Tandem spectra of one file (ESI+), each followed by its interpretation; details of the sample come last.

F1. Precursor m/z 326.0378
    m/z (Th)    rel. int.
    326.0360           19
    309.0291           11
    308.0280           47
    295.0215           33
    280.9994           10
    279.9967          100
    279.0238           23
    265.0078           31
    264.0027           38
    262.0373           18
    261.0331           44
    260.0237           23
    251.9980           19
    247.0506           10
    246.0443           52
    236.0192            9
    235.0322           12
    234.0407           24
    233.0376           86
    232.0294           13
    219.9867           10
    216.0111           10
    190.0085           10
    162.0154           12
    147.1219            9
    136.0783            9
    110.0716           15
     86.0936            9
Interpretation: [M+H]+ of C11H11N5O3S2, probably Urothion, CSc1c(C(O)CO)sc2nc3nc(N)[nH]c(=O)c3nc12. Estimated probability 0.76. It comes off at 99 s.
Assigned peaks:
326.0360 precursor
308.0280 C11H10N5O2S2+
295.0215 C10H9N5O2S2+•
279.9967 C9H6N5O2S2+
279.0238 C10H9N5OS2+•
265.0078 C9H7N5OS2+•
264.0027 C9H6N5OS2+ (*c1sc2nc3nc(N)[nH]c(=O)c3nc2c1SC)
261.0331 C10H7N5O2S+•
260.0237 C10H6N5O2S+
246.0443 C10H8N5OS+
232.0294 C9H6N5OS+
162.0154 C4H8N3S2+
110.0716 C5H8N3+
Candidates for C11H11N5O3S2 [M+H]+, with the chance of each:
Urothion, CSc1c(C(O)CO)sc2nc3nc(N)[nH]c(=O)c3nc12 0.76
something else 0.24

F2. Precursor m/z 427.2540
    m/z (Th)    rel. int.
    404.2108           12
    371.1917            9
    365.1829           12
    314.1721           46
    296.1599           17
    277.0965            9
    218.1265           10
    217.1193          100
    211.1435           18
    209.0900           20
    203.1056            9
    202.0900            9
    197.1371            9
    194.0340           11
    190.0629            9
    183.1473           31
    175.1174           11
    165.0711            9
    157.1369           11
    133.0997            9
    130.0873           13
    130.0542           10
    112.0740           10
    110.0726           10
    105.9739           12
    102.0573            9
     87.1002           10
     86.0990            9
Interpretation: Best ion formula, uncertain: C20H35N4O6+. Estimated probability 0.54. It comes off at 99 s.
Assigned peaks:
371.1917 C16H27N4O6+
365.1829 C17H25N4O5+
314.1721 C14H24N3O5+
296.1599 C14H22N3O4+
217.1193 C9H17N2O4+
211.1435 C11H19N2O2+
194.0340 C8H6N2O4+•
165.0711 C13H9+
130.0873 C6H12NO2+
110.0726 C5H8N3+

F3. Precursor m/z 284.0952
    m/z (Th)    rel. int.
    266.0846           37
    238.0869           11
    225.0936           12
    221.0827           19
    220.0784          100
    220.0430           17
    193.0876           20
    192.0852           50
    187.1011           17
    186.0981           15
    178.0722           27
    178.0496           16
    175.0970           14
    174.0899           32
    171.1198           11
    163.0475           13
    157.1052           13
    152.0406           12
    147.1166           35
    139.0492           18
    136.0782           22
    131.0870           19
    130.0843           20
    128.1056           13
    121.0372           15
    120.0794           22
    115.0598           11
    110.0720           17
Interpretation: C13H18NO4S+; most likely C13H17NO4S as [M+H]+. No structure assigned. This scan alone may not settle the call. Estimated probability 0.84. It comes off at 108 s.
Assigned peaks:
266.0846 C13H16NO3S+
225.0936 C12H17O2S+
220.0784 C12H14NOS+
220.0430 C11H10NO2S+
192.0852 C11H14NS+
178.0496 C9H8NO3+
175.0970 C8H15O4+
147.1166 C11H15+
131.0870 C10H11+

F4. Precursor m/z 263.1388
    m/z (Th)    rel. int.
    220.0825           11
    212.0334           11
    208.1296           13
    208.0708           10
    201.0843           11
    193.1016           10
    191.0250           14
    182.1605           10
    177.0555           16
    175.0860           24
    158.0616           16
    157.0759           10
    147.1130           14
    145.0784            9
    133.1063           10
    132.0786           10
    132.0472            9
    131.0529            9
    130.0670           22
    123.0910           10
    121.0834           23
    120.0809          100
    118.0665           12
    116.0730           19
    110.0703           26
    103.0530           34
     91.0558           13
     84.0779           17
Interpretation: C14H19N2O3+; most likely C14H18N2O3 as [M+H]+. No structure assigned. It comes off at 109 s.

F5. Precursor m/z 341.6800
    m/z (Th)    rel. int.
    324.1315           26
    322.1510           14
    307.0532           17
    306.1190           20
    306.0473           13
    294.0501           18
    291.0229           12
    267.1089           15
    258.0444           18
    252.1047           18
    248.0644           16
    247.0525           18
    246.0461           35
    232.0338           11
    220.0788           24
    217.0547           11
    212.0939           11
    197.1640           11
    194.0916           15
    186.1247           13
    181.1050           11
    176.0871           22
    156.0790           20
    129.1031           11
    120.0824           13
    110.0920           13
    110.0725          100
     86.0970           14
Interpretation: By mass alone: 129.1031 C6H13N2O+, 86.0970 C5H12N+. Formula: undetermined. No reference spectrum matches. It comes off at 109 s.

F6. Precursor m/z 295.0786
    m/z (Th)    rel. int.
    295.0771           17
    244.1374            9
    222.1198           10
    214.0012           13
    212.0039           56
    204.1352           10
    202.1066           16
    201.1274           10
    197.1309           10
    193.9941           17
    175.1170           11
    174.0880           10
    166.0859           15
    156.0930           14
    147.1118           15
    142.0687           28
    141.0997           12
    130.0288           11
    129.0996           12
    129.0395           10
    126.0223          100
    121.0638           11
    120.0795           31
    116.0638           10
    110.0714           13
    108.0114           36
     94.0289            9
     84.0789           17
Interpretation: C10H19N2O4S2+; most likely C10H18N2O4S2 as [M+H]+. No structure assigned. This scan alone may not settle the call. Estimated probability 0.74. It comes off at 112 s.
Assigned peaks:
295.0771 precursor
214.0012 C8H8NO2S2+
212.0039 C5H10NO4S2+
193.9941 C5H8NO3S2+
166.0859 C9H12NO2+
142.0687 C7H12NS+
126.0223 C2H8NO3S+
108.0114 C2H6NO2S+
94.0289 C5H4NO+
Candidates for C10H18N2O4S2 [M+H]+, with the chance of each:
CCC(C)C1=NC(C(=O)NCCS(=O)(=O)O)CS1 0.34
something else 0.66

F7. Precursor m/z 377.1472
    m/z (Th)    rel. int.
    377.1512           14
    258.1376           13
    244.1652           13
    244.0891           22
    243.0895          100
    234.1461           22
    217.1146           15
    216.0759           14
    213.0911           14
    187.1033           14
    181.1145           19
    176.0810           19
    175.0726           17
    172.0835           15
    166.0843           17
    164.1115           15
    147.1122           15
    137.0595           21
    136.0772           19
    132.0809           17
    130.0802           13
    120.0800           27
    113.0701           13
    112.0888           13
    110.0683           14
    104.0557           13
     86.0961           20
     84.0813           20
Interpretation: Tentatively Riboflavin, Cc1cc2nc3c(=O)[nH]c(=O)nc-3n(CC(O)C(O)C(O)CO)c2cc1C (C17H20N4O6, [M+H]+). Class: Pteridines and derivatives. This scan alone may not settle the call. Estimated probability 0.58. It comes off at 112 s.
Assigned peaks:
377.1512 precursor
258.1376 C15H18N2O2+•
244.0891 C16H10N3+
243.0895 C12H11N4O2+
216.0759 C8H12N2O5+•
213.0911 C14H13O2+
175.0726 C6H11N2O4+
147.1122 C6H15N2O2+
137.0595 C8H9O2+
136.0772 C8H10NO+
132.0809 C9H10N+
86.0961 C5H12N+
84.0813 C5H10N+
Candidates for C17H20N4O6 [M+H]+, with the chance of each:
Riboflavin, Cc1cc2nc3c(=O)[nH]c(=O)nc-3n(CC(O)C(O)C(O)CO)c2cc1C 0.58
Cc1cc2nc(-c3nnco3)c(=O)n(CC(O)C(O)C(O)CO)c2cc1C 0.07
Cc1cc2nc3[nH]c(=O)n(CC(O)C(O)C(O)CO)c(=O)c3nc2cc1C 0.05
Cc1cc(CC(O)C(O)C(O)CO)c2nc3[nH]c(=O)[nH]c(=O)c3nc2c1C 0.03
something else 0.27

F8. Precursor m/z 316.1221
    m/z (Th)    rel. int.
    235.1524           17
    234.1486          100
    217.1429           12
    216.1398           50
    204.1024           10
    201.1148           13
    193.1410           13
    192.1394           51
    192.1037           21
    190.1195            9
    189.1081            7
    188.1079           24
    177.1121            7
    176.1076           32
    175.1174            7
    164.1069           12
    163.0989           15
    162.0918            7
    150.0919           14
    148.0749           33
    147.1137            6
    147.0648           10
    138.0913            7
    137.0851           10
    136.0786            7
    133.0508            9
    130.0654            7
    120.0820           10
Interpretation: By mass alone: 130.0654 C9H8N+, 120.0820 C8H10N+. Formula: undetermined. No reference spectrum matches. It comes off at 113 s.

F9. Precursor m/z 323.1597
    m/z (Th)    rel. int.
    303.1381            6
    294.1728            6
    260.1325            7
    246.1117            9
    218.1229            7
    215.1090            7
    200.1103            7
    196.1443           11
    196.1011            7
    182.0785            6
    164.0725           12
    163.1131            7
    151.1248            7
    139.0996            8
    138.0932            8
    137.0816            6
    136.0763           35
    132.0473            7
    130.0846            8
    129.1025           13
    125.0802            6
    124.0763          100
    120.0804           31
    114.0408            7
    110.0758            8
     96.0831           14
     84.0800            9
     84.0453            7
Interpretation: Best ion formula, uncertain: C16H23N2O5+. Estimated probability 0.54. It comes off at 113 s.
Assigned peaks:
246.1117 C14H16NO3+
163.1131 C11H15O+
136.0763 C8H10NO+
129.1025 C6H13N2O+
124.0763 C7H10NO+
120.0804 C8H10N+
84.0800 C5H10N+
84.0453 C4H6NO+

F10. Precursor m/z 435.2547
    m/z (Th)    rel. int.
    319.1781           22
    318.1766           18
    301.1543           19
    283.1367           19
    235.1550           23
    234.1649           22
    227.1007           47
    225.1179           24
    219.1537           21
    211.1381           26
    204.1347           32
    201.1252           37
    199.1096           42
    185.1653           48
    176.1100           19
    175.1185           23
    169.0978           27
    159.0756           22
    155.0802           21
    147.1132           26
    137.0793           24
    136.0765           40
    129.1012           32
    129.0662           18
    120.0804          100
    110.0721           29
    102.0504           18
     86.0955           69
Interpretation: By mass alone: 147.1132 C6H15N2O2+, 136.0765 C8H10NO+, 129.0662 C5H9N2O2+, 120.0804 C8H10N+. Formula: undetermined. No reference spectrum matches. It comes off at 114 s.

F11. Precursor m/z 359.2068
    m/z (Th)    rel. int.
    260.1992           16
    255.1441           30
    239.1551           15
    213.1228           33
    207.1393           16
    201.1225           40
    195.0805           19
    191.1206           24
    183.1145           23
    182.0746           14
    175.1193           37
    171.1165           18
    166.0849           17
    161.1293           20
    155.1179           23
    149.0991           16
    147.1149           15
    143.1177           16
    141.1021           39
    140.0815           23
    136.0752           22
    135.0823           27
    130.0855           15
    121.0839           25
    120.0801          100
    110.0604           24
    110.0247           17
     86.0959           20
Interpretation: By mass alone: 110.0247 C5H4NO2+, 86.0959 C5H12N+. Formula: undetermined. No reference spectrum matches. It comes off at 115 s.

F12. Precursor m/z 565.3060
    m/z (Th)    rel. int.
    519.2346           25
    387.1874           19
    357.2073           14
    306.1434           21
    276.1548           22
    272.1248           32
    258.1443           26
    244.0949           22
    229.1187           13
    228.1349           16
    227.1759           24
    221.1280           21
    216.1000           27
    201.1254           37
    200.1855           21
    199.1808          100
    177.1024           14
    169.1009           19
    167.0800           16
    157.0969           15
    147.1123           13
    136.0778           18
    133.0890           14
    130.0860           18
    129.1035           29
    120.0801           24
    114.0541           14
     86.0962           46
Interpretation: By mass alone: 147.1123 C6H15N2O2+, 129.1035 C6H13N2O+, 86.0962 C5H12N+. Formula: undetermined. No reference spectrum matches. It comes off at 116 s.

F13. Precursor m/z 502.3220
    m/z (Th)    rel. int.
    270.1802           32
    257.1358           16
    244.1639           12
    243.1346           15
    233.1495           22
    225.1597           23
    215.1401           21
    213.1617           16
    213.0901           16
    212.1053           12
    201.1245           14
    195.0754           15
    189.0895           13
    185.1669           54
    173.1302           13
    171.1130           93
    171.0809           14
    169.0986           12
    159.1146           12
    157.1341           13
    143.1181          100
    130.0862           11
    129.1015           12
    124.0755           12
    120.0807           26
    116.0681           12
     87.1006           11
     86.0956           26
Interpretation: Best ion formula, uncertain: C23H44N5O7+. Estimated probability 0.75. It comes off at 116 s.
Assigned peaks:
270.1802 C13H24N3O3+
257.1358 C8H21N2O7+
243.1346 C11H19N2O4+
233.1495 C10H21N2O4+
225.1597 C12H21N2O2+
215.1401 C10H19N2O3+
213.1617 C11H21N2O2+
213.0901 C12H11N3O+•
201.1245 C9H17N2O3+
189.0895 C10H11N3O+•
171.1130 C8H15N2O2+
171.0809 C12H11O+
169.0986 C8H13N2O2+
157.1341 C8H17N2O+
143.1181 C7H15N2O+
130.0862 C6H12NO2+
124.0755 C7H10NO+
120.0807 C8H10N+

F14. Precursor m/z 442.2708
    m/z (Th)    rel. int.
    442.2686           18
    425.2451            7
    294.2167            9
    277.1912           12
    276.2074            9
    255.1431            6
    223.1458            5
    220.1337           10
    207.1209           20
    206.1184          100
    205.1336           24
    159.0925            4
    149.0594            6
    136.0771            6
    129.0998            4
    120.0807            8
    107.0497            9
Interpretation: C25H36N3O4+; most likely C25H35N3O4 as [M+H]+. No structure assigned. Class: Phenols. Estimated probability 0.84. It comes off at 117 s.
Assigned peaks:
442.2686 precursor
425.2451 C25H33N2O4+
294.2167 C16H28N3O2+
277.1912 C16H25N2O2+
276.2074 C16H26N3O+
223.1458 C12H19N2O2+
220.1337 C13H18NO2+
206.1184 C12H16NO2+
205.1336 C12H17N2O+
159.0925 C10H11N2+
149.0594 C9H9O2+
136.0771 C8H10NO+
120.0807 C8H10N+
107.0497 C7H7O+
Candidates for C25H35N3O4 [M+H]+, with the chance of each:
NCCCCN(CCCNC(=O)CCc1ccc(O)cc1)C(=O)CCc1ccc(O)cc1 (in silico) 0.11
O=C(CCc1ccc(O)cc1)NCCCCNCCCNC(=O)CCc1ccc(O)cc1 (in silico) 0.05
something else 0.84

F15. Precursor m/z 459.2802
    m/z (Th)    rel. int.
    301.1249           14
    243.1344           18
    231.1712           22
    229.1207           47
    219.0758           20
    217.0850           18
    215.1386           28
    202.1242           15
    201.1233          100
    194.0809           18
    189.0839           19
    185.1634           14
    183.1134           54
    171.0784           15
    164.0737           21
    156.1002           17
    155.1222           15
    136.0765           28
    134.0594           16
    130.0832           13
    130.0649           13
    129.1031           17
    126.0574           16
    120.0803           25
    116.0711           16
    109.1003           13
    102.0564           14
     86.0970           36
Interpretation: Best ion formula, uncertain: C21H39N4O7+. This scan alone may not settle the call. Estimated probability 0.68. It comes off at 117 s.
Assigned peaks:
243.1344 C11H19N2O4+
231.1712 C11H23N2O3+
229.1207 C13H15N3O+•
219.0758 C11H11N2O3+
217.0850 C11H11N3O2+•
215.1386 C10H19N2O3+
201.1233 C9H17N2O3+
194.0809 C10H12NO3+
183.1134 C9H15N2O2+
136.0765 C8H10NO+
130.0649 C9H8N+
129.1031 C6H13N2O+
120.0803 C8H10N+
116.0711 C5H10NO2+
86.0970 C5H12N+

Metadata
Organism or sample type: Mus musculus
Instrument: impact
Genotype: ApoE knockout
Material: feces
Dataset: ApoE-Knockout Mice Hypoxia Antibiotics
Accession: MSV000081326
